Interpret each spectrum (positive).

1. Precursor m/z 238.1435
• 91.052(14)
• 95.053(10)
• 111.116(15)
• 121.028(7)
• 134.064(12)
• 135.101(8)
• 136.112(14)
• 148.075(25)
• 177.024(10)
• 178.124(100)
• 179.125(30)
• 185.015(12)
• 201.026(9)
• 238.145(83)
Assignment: Low-mass fragments fit 136.112 C9H14N+, 111.116 C8H15+. No formula scored well. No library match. RT 3.4 min.

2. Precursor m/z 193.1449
• 81.062(12)
• 82.065(100) [C5H8N+ (C5H9N3 lost)]
• 83.073(90)
• 84.076(41)
• 93.066(8)
• 101.085(10)
• 108.081(10) [C7H10N+ (C3H7N3 lost)]
• 110.083(11)
• 111.966(10)
• 135.044(20)
• 138.130(8)
• 140.040(12)
• 165.016(14)
• 177.029(9)
Assignment: Best ion formula, uncertain: C10H17N4+. A better scan would help confirm this. (p = 0.71). RT 3.5 min.

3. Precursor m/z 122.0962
• 80.980(5)
• 80.993(6)
• 99.947(5)
• 102.020(9)
• 103.051(5)
• 104.007(6)
• 105.070(100) [C8H9+ (NH3 lost)]
• 122.094(17)
Assignment: Ion formula C8H12N+; adduct and structure open. Class: Benzene and substituted derivatives. A better scan would help confirm this. (p = 0.98). RT 3.7 min.

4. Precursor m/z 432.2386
• 83.047(6)
• 107.084(6) [C8H11+]
• 111.044(6) [C6H7O2+]
• 119.086(100) [C9H11+]
• 120.091(8)
• 135.081(40) [C9H11O+]
• 136.083(6)
• 161.095(5) [C11H13O+]
• 201.054(7) [C12H9O3+]
• 230.927(4)
• 233.083(5)
• 281.148(11)
• 367.152(5)
• 415.210(29) [C24H31O6+ (NH3 lost)]
Assignment: Best ion formula, uncertain: C24H34NO6+. (p = 0.82). RT 4.0 min.

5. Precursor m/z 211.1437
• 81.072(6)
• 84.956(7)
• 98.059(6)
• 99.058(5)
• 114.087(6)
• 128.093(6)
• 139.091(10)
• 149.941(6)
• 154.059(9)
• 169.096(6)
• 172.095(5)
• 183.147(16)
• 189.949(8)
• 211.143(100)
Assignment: C11H19N2O2+; most likely C11H18N2O2 as [M+H]+. No structure assigned. RT 4.0 min.

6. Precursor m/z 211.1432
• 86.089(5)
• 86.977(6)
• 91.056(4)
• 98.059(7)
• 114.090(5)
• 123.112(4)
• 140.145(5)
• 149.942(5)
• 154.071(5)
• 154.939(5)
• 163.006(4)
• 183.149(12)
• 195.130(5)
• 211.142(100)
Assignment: Tentatively Cyclo(proline-leucine), CC(C)CC1NC(=O)C2CCCN2C1=O or a related isomer (C11H18N2O2, [M+H]+). RT 4.4 min.

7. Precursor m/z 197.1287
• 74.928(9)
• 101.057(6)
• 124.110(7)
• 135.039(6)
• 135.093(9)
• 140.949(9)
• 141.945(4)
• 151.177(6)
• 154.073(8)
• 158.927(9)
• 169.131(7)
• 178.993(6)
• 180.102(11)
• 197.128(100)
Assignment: C10H17N2O2+; most likely C10H16N2O2 as [M+H]+. No structure assigned. RT 4.6 min.

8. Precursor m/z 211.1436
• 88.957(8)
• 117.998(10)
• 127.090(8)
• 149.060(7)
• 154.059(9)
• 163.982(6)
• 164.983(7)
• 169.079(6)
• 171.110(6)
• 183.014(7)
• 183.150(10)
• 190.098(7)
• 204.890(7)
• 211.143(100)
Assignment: C11H19N2O2+; most likely C11H18N2O2 as [M+H]+. No structure assigned. RT 5.1 min.

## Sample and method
Source given for the study: Homo sapiens
MS platform: maXis
Study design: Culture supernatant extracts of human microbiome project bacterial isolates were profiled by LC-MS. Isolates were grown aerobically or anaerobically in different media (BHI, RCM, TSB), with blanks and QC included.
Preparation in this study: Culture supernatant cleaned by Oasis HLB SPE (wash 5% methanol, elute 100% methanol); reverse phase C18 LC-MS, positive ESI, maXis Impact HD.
Setting: anaerobic
Method: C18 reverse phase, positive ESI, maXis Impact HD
Extract: SPE, 100% methanol elution
Medium: reinforced clostridial medium
Strain: Parabacteroides sp. D13
Material: culture supernatant
Project: HMP cultures full set
MassIVE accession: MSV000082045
